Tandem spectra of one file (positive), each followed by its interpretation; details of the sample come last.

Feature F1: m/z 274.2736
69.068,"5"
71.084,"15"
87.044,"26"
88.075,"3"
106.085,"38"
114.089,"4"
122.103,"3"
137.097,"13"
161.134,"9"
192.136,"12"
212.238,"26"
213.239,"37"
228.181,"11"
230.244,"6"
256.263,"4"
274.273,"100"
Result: Composition C16H36NO2+; not identified further. RT 6.8 min.

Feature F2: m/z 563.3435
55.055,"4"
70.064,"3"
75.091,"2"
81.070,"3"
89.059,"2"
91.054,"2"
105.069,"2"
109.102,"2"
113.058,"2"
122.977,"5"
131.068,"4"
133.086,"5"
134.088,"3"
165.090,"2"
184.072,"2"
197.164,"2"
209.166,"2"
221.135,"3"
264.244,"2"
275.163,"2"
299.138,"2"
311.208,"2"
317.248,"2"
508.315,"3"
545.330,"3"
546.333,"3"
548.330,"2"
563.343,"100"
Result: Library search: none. Formula: undetermined. Fragments with one fitting formula: 133.086 C6H13O3+, 91.054 C7H7+, 89.059 C4H9O2+, 81.070 C6H9+, 75.091 C3H11N2+. Possible markers: 133.086 (polyethylene glycol unit), 91.054 (benzyl or tropylium), 89.059 (polyethylene glycol unit). RT 6.8 min.

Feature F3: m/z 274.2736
57.069,"13"
59.046,"2"
69.069,"33" C5H9+
71.086,"19" C5H11+
88.075,"15" C4H10NO+
105.033,"13"
105.068,"6"
106.086,"42" C4H12NO2+
123.081,"14"
150.030,"4"
170.942,"3"
173.133,"23"
175.112,"6"
212.238,"25" C14H30N+
213.251,"1"
230.248,"10" C14H32NO+
256.265,"13"
274.274,"100" precursor
Result: Ion C16H36NO2+, likely [M+H]+ of C16H35NO2; structure open. Estimated probability 0.88. RT 6.8 min.
Chance of each structure: Lauryldiethanolamine, CCCCCCCCCCCCN(CCO)CCO as [M+H]+ 0.22; Palmitic acid, CCCCCCCCCCCCCCCC(=O)O as [M+NH4]+ 0.07; not listed 0.71

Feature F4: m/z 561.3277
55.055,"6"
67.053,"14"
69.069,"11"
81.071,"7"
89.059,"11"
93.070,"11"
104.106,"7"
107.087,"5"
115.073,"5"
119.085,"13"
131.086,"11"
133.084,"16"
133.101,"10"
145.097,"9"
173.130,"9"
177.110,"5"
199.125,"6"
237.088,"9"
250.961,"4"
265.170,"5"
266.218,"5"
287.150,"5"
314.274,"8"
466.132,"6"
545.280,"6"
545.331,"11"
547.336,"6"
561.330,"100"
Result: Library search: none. Formula: undetermined. Fragments with one fitting formula: 145.097 C6H13N2O2+, 133.101 C10H13+, 131.086 C10H11+, 119.085 C9H11+, 104.106 C5H14NO+, 93.070 C7H9+, 89.059 C4H9O2+, 81.071 C6H9+, 69.069 C5H9+, 67.053 C5H7+, 55.055 C4H7+. Possible markers: 104.106 (choline), 89.059 (polyethylene glycol unit). RT 6.8 min.

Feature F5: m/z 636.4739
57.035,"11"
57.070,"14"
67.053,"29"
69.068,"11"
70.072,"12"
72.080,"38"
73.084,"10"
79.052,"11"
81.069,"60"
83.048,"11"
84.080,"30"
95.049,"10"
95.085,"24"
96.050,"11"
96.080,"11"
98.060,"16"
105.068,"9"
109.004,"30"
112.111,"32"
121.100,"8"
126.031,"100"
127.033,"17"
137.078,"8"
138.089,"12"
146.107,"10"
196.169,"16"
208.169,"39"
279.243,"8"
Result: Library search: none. Formula: undetermined. Fragments with one fitting formula: 112.111 C7H14N+, 96.080 C6H10N+, 95.085 C7H11+, 84.080 C5H10N+, 81.069 C6H9+, 72.080 C4H10N+, 57.070 C4H9+. Possible markers: 84.080 (lysine or pipecolate immonium). RT 6.7 min.

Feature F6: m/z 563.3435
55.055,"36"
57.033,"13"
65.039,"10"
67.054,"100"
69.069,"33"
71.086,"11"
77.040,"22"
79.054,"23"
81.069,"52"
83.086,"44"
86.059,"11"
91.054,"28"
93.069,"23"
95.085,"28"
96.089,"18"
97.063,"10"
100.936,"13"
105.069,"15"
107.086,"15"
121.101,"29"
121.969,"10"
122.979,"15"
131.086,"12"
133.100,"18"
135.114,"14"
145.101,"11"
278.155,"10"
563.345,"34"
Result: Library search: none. Formula: undetermined. Fragments with one fitting formula: 145.101 C11H13+, 133.100 C10H13+, 131.086 C10H11+, 121.101 C9H13+, 107.086 C8H11+, 95.085 C7H11+, 93.069 C7H9+, 91.054 C7H7+, 86.059 C4H8NO+, 83.086 C6H11+, 81.069 C6H9+, 79.054 C6H7+, 71.086 C5H11+, 69.069 C5H9+, 67.054 C5H7+, 65.039 C5H5+, 57.033 C3H5O+, 55.055 C4H7+. Possible markers: 91.054 (benzyl or tropylium). RT 6.9 min.

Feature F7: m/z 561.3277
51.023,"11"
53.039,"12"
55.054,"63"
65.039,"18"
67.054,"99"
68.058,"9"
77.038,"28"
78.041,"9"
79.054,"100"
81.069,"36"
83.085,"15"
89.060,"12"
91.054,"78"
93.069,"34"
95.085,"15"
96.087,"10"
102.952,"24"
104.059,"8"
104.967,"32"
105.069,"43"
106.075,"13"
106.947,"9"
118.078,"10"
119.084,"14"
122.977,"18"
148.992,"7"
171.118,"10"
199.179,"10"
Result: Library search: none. Formula: undetermined. Fragments with one fitting formula: 105.069 C8H9+, 95.085 C7H11+, 93.069 C7H9+, 91.054 C7H7+, 89.060 C4H9O2+, 83.085 C6H11+, 81.069 C6H9+, 79.054 C6H7+, 67.054 C5H7+, 55.054 C4H7+, 53.039 C4H5+, 51.023 C4H3+. Possible markers: 91.054 (benzyl or tropylium). RT 6.8 min.

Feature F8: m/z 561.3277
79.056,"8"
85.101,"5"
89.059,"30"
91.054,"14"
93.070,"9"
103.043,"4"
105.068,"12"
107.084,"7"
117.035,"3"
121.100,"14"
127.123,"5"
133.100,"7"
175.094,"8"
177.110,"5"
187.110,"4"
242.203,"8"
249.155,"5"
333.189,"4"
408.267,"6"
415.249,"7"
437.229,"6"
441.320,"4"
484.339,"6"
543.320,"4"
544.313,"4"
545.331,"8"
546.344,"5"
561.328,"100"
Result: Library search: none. Formula candidates: C29H45N4O7+ 0.14. Fragments with one fitting formula: 127.123 C7H15N2+, 121.100 C9H13+, 93.070 C7H9+, 91.054 C7H7+, 89.059 C4H9O2+, 85.101 C6H13+. Possible markers: 91.054 (benzyl or tropylium), 89.059 (polyethylene glycol unit). RT 6.9 min.

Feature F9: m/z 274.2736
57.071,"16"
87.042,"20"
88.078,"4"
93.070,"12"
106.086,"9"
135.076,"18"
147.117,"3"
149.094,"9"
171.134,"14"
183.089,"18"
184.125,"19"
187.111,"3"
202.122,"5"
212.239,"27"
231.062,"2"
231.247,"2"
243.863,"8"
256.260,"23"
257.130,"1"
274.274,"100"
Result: Tentative composition C16H36NO2+. RT 6.8 min.

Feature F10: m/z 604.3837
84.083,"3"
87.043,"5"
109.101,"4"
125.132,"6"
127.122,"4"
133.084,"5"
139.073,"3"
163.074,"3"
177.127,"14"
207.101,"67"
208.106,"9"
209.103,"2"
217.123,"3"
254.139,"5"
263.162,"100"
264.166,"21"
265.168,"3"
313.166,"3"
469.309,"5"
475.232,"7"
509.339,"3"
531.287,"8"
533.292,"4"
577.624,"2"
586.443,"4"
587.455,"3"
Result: Composition C34H54NO8+; not identified further. A better scan would help confirm this. RT 6.8 min.

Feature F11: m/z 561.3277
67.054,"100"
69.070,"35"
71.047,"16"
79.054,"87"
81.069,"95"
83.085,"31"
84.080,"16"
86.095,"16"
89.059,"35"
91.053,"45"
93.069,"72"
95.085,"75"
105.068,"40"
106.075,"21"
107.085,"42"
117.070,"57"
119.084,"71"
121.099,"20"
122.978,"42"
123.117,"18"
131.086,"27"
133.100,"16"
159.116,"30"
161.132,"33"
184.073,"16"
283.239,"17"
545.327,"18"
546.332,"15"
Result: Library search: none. Formula: undetermined. Fragments with one fitting formula: 161.132 C12H17+, 131.086 C10H11+, 123.117 C9H15+, 117.070 C9H9+, 107.085 C8H11+, 91.053 C7H7+, 89.059 C4H9O2+, 84.080 C5H10N+, 83.085 C6H11+, 81.069 C6H9+, 79.054 C6H7+, 69.070 C5H9+, 67.054 C5H7+. Possible markers: 91.053 (benzyl or tropylium), 89.059 (polyethylene glycol unit), 84.080 (lysine or pipecolate immonium). RT 6.9 min.

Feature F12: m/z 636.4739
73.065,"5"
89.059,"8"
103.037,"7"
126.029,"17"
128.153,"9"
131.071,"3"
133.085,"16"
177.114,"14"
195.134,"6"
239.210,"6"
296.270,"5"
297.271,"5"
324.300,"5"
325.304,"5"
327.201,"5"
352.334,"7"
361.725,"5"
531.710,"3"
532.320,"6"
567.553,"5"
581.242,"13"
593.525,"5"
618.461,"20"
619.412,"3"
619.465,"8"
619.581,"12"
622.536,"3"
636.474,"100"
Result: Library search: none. Formula: undetermined. Precursor loses H2O to 618.461. Fragments with one fitting formula: 131.071 C6H11O3+, 89.059 C4H9O2+, 73.065 C4H9O+. Possible markers: 89.059 (polyethylene glycol unit). RT 6.7 min.

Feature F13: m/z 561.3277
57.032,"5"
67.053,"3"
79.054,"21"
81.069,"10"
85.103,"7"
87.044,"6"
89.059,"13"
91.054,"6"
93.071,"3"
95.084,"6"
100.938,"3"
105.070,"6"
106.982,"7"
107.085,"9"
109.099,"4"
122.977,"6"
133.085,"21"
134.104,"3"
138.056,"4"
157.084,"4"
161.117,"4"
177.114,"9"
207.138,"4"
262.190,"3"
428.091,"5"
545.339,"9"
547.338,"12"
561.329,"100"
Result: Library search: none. Formula: undetermined. Fragments with one fitting formula: 107.085 C8H11+, 105.070 C8H9+, 91.054 C7H7+, 89.059 C4H9O2+, 87.044 C4H7O2+, 79.054 C6H7+. Possible markers: 91.054 (benzyl or tropylium), 89.059 (polyethylene glycol unit). RT 6.9 min.

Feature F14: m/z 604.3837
59.049,"5" C3H7O+
69.070,"10" C5H9+
70.065,"12"
72.082,"5"
79.054,"8" C6H7+
87.043,"76" C4H7O2+
95.050,"9"
98.058,"4"
121.064,"31"
124.006,"11"
161.094,"4"
161.132,"6" C12H17+
163.073,"13"
163.144,"5"
177.127,"100" C12H17O+
178.133,"12"
195.061,"4"
207.102,"13" C12H15O3+
207.157,"5"
219.136,"31"
238.071,"5" C11H12NO5+
255.228,"6"
263.165,"19" C16H23O3+
264.164,"12"
293.121,"5"
313.211,"8"
447.182,"6"
525.331,"8"
Result: [M+NH4]+ of C34H50O8, probably Cc1cc(CCC(=O)OCCOCCOCCOC(=O)CCc2cc(C)c(O)c(C(C)(C)C)c2)cc(C(C)(C)C)c1O. Likely class: Benzene and substituted derivatives. Estimated probability 0.80. RT 6.8 min.
Chance of each structure for C34H50O8 [M+NH4]+: Cc1cc(CCC(=O)OCCOCCOCCOC(=O)CCc2cc(C)c(O)c(C(C)(C)C)c2)cc(C(C)(C)C)c1O 0.80; not listed 0.20

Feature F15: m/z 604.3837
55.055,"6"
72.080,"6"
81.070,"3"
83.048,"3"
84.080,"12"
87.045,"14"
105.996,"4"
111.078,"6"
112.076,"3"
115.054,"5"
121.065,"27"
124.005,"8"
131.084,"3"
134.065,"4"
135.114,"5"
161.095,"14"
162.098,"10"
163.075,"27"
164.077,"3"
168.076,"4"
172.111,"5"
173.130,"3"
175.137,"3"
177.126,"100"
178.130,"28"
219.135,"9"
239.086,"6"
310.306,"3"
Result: Composition C34H54NO8+; not identified further. A better scan would help confirm this. RT 6.8 min.

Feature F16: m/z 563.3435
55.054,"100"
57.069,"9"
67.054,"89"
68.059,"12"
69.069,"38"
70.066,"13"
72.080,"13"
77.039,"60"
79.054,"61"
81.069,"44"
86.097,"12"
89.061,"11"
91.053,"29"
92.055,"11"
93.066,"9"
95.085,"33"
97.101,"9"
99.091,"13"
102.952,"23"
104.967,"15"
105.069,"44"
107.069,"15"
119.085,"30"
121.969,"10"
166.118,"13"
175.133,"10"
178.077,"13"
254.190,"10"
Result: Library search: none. Formula: undetermined. Fragments with one fitting formula: 119.085 C9H11+, 99.091 C5H11N2+, 97.101 C7H13+, 95.085 C7H11+, 91.053 C7H7+, 86.097 C5H12N+, 81.069 C6H9+, 79.054 C6H7+, 77.039 C6H5+, 72.080 C4H10N+, 70.066 C4H8N+, 67.054 C5H7+, 57.069 C4H9+, 55.054 C4H7+. Possible markers: 91.053 (benzyl or tropylium). RT 6.8 min.

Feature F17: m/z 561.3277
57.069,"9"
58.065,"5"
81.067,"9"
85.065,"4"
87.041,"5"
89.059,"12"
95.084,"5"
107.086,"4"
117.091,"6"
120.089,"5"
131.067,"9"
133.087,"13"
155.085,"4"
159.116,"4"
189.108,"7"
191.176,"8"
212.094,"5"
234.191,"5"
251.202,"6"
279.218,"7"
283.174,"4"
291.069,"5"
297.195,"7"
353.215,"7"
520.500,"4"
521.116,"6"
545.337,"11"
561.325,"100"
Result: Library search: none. Formula: undetermined. Fragments with one fitting formula: 159.116 C12H15+, 155.085 C12H11+, 117.091 C6H13O2+, 89.059 C4H9O2+, 58.065 C3H8N+. Possible markers: 89.059 (polyethylene glycol unit). RT 6.8 min.

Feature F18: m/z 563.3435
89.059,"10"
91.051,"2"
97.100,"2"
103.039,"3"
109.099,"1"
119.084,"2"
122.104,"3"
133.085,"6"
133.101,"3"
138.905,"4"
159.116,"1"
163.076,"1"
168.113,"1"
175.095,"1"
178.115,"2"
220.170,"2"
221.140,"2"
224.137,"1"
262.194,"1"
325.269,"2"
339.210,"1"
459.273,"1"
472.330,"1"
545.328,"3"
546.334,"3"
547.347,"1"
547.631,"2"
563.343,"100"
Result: Tentative composition C28H51O11+. RT 6.8 min.

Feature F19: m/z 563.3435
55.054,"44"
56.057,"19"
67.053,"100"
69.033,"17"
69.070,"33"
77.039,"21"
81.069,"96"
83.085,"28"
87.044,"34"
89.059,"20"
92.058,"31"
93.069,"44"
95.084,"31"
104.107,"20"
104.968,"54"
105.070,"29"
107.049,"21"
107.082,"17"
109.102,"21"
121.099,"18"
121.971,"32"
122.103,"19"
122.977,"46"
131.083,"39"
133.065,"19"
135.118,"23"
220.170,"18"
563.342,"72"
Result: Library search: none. Formula: undetermined. Fragments with one fitting formula: 109.102 C8H13+, 105.070 C8H9+, 104.107 C5H14NO+, 93.069 C7H9+, 89.059 C4H9O2+, 87.044 C4H7O2+, 83.085 C6H11+, 81.069 C6H9+, 77.039 C6H5+, 69.070 C5H9+, 67.053 C5H7+, 55.054 C4H7+. Possible markers: 104.107 (choline), 89.059 (polyethylene glycol unit). RT 6.8 min.

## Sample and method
Source: Tunicata
MS platform: 6545 Q-TOF LC/MS
Study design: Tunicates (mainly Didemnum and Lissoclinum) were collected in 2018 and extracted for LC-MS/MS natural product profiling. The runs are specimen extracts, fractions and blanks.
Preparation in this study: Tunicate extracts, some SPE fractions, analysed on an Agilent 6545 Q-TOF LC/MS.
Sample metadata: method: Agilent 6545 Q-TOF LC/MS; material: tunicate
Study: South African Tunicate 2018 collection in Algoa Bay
